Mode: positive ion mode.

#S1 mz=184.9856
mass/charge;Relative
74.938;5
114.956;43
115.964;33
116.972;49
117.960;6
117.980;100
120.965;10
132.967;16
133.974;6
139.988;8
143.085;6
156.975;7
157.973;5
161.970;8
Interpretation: Reads as inorganic or metal-containing ion. Eluted at 393 s.

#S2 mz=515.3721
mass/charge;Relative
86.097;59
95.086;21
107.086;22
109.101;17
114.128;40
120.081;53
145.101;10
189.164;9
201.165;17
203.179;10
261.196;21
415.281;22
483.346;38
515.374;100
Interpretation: Fragments with one fitting formula: 145.101 C11H13+, 120.081 C8H10N+, 114.128 C7H16N+, 109.101 C8H13+, 107.086 C8H11+, 95.086 C7H11+, 86.097 C5H12N+. Possible markers: 120.081 (phenylalanine immonium), 86.097 (leucine or isoleucine immonium). No formula scored well. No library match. Eluted at 384 s.

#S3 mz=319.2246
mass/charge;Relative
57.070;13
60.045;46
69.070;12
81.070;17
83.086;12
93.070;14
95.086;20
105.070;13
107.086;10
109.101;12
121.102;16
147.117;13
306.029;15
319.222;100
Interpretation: Fragments with one fitting formula: 109.101 C8H13+, 107.086 C8H11+, 105.070 C8H9+, 95.086 C7H11+, 93.070 C7H9+, 83.086 C6H11+, 81.070 C6H9+, 69.070 C5H9+, 60.045 C2H6NO+, 57.070 C4H9+. No formula scored well. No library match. Eluted at 374 s.

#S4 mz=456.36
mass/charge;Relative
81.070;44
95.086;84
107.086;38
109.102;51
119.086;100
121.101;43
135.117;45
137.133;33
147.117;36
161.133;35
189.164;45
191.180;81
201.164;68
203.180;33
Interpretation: Fragments with one fitting formula: 161.133 C12H17+, 147.117 C11H15+, 137.133 C10H17+, 135.117 C10H15+, 119.086 C9H11+, 109.102 C8H13+, 107.086 C8H11+, 95.086 C7H11+, 81.070 C6H9+. No formula scored well. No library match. Eluted at 369 s.

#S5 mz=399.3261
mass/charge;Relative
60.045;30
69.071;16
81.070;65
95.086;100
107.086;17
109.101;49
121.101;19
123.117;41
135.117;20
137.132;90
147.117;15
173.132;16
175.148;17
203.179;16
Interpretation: Fragments with one fitting formula: 173.132 C13H17+, 147.117 C11H15+, 137.132 C10H17+, 135.117 C10H15+, 123.117 C9H15+, 109.101 C8H13+, 107.086 C8H11+, 95.086 C7H11+, 81.070 C6H9+, 69.071 C5H9+, 60.045 C2H6NO+. No formula scored well. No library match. Eluted at 387 s.

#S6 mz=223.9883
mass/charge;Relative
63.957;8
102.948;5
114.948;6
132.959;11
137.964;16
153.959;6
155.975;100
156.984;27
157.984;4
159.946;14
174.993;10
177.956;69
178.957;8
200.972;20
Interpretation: Reads as inorganic or metal-containing ion. Eluted at 385 s.

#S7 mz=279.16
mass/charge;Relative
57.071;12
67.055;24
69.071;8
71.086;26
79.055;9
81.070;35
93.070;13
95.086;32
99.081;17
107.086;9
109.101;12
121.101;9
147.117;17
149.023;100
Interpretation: Fragments with one fitting formula: 147.117 C11H15+, 109.101 C8H13+, 107.086 C8H11+, 99.081 C6H11O+, 95.086 C7H11+, 93.070 C7H9+, 81.070 C6H9+, 79.055 C6H7+, 71.086 C5H11+, 69.071 C5H9+, 67.055 C5H7+, 57.071 C4H9+. No formula scored well. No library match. Eluted at 366 s.

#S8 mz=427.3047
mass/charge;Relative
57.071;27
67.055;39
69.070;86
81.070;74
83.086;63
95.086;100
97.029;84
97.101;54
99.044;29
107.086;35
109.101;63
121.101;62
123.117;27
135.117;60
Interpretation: Fragments with one fitting formula: 135.117 C10H15+, 123.117 C9H15+, 109.101 C8H13+, 107.086 C8H11+, 99.044 C5H7O2+, 97.101 C7H13+, 97.029 C5H5O2+, 95.086 C7H11+, 83.086 C6H11+, 81.070 C6H9+, 69.070 C5H9+, 67.055 C5H7+, 57.071 C4H9+. No formula scored well. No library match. Eluted at 385 s.

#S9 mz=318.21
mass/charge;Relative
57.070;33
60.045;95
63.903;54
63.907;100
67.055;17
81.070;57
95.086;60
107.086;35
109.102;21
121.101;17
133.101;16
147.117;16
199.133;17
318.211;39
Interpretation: Fragments with one fitting formula: 109.102 C8H13+, 107.086 C8H11+, 95.086 C7H11+, 81.070 C6H9+, 67.055 C5H7+, 60.045 C2H6NO+, 57.070 C4H9+. No formula scored well. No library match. Eluted at 361 s.

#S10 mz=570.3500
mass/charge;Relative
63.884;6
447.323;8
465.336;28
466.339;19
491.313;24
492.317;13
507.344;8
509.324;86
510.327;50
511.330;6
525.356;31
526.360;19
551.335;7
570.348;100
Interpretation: Ion C32H50NaO7+, likely [M+Na]+ of C32H50O7; structure open. The selected precursor is its M+1 isotope peak. Eluted at 387 s.

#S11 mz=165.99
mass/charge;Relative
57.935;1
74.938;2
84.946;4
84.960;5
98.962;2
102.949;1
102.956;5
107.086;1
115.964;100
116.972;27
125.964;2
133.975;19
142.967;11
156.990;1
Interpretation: Reads as inorganic or metal-containing ion. Eluted at 361 s.

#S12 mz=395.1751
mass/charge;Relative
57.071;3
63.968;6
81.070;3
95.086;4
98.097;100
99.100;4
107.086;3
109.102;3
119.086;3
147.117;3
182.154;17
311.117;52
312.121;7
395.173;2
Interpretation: Fragments with one fitting formula: 98.097 C6H12N+. No formula scored well. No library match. Eluted at 387 s.

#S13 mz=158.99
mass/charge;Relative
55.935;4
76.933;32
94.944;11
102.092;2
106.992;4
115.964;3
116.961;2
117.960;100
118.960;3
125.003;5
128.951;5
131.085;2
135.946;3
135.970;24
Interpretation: Reads as inorganic or metal-containing ion. Eluted at 388 s.

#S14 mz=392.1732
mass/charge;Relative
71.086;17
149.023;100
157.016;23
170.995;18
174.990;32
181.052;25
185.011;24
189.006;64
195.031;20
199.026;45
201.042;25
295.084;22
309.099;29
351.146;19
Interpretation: Reads as metal adduct ion. Eluted at 363 s.

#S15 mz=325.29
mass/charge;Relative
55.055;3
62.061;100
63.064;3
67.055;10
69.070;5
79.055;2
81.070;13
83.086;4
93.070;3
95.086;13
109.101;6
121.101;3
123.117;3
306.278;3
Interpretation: Fragments with one fitting formula: 109.101 C8H13+, 95.086 C7H11+, 81.070 C6H9+, 69.070 C5H9+, 67.055 C5H7+, 62.061 C2H8NO+. No formula scored well. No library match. Eluted at 390 s.

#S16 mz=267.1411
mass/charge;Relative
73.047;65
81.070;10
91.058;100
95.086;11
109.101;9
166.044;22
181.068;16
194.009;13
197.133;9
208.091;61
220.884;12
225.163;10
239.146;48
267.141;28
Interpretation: Fragments with one fitting formula: 109.101 C8H13+, 95.086 C7H11+, 81.070 C6H9+. No formula scored well. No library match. Eluted at 385 s.

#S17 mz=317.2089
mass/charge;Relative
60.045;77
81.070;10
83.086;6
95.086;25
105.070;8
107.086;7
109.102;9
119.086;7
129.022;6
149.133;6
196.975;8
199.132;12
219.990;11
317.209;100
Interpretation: Fragments with one fitting formula: 149.133 C11H17+, 119.086 C9H11+, 109.102 C8H13+, 107.086 C8H11+, 105.070 C8H9+, 95.086 C7H11+, 83.086 C6H11+, 81.070 C6H9+, 60.045 C2H6NO+. No formula scored well. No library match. Eluted at 366 s.

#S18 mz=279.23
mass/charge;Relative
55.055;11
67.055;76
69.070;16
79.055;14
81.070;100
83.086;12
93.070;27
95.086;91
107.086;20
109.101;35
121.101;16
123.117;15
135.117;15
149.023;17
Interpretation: Fragments with one fitting formula: 135.117 C10H15+, 83.086 C6H11+, 79.055 C6H7+, 69.070 C5H9+, 67.055 C5H7+, 55.055 C4H7+. No formula scored well. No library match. Eluted at 360 s.

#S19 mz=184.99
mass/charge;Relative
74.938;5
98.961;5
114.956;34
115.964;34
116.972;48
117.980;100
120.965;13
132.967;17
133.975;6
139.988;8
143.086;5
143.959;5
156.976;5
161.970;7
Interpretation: Reads as inorganic or metal-containing ion. Eluted at 388 s.

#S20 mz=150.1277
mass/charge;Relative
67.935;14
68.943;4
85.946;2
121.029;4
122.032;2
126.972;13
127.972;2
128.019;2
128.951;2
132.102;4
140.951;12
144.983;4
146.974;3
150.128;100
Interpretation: No formula scored well. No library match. Eluted at 362 s.

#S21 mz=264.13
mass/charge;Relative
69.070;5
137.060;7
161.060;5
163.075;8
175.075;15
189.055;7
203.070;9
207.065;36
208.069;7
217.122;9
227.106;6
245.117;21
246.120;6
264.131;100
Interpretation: No formula scored well. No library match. Eluted at 366 s.

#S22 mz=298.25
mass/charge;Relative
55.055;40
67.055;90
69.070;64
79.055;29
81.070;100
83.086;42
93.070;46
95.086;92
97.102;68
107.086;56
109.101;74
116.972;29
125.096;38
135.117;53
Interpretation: Fragments with one fitting formula: 135.117 C10H15+, 125.096 C8H13O+, 109.101 C8H13+, 107.086 C8H11+, 97.102 C7H13+, 95.086 C7H11+, 93.070 C7H9+, 83.086 C6H11+, 81.070 C6H9+, 79.055 C6H7+, 69.070 C5H9+, 67.055 C5H7+, 55.055 C4H7+. No formula scored well. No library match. Eluted at 375 s.

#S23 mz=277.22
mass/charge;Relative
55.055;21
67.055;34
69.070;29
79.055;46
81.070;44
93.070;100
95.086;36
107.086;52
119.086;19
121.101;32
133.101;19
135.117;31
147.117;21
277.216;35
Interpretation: Fragments with one fitting formula: 69.070 C5H9+, 67.055 C5H7+, 55.055 C4H7+. No formula scored well. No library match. Eluted at 366 s.

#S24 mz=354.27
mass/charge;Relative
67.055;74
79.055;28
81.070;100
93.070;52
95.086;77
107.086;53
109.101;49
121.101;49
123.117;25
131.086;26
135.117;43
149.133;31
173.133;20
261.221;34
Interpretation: Fragments with one fitting formula: 149.133 C11H17+, 135.117 C10H15+, 131.086 C10H11+, 123.117 C9H15+, 109.101 C8H13+, 107.086 C8H11+, 95.086 C7H11+, 93.070 C7H9+, 81.070 C6H9+, 79.055 C6H7+, 67.055 C5H7+. No formula scored well. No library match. Eluted at 392 s.

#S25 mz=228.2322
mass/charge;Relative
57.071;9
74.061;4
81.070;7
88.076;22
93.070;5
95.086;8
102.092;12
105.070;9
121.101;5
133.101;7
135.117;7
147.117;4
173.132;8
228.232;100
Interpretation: Fragments with one fitting formula: 102.092 C5H12NO+, 88.076 C4H10NO+, 74.061 C3H8NO+, 57.071 C4H9+. No formula scored well. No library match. Eluted at 381 s.

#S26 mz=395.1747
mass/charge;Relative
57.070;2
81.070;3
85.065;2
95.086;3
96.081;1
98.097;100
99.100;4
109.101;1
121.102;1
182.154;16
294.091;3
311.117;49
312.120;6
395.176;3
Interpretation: Fragments with one fitting formula: 98.097 C6H12N+. No formula scored well. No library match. Eluted at 361 s.

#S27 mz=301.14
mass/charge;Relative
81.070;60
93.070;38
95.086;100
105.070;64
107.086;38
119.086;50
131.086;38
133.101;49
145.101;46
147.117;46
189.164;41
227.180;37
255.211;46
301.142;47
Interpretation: Fragments with one fitting formula: 147.117 C11H15+, 145.101 C11H13+, 133.101 C10H13+, 131.086 C10H11+, 119.086 C9H11+, 107.086 C8H11+, 105.070 C8H9+, 95.086 C7H11+, 93.070 C7H9+, 81.070 C6H9+. No formula scored well. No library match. Eluted at 362 s.

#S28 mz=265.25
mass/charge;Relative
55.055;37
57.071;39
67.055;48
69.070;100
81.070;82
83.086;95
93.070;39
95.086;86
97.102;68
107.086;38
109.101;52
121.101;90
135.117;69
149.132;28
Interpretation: Fragments with one fitting formula: 57.071 C4H9+, 55.055 C4H7+. No formula scored well. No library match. Eluted at 367 s.

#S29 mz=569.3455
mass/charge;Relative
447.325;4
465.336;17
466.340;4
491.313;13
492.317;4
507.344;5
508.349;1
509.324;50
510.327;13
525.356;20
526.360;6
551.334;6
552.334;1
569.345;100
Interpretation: No formula scored well. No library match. Eluted at 386 s.

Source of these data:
Sample origin: Euphorbiaceae
Acquired on: Q-Exactive Plus
Study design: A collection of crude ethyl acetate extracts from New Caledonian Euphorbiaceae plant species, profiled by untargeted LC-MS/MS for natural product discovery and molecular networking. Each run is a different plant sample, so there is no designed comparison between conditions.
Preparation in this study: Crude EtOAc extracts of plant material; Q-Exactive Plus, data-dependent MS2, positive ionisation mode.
Setting: New Caledonia
Extract: ethyl acetate
Method: Q-Exactive Plus, ddMS2, positive mode
Material: plant crude extract
Project: New Caledonian Euphorbiaceae part1
Repository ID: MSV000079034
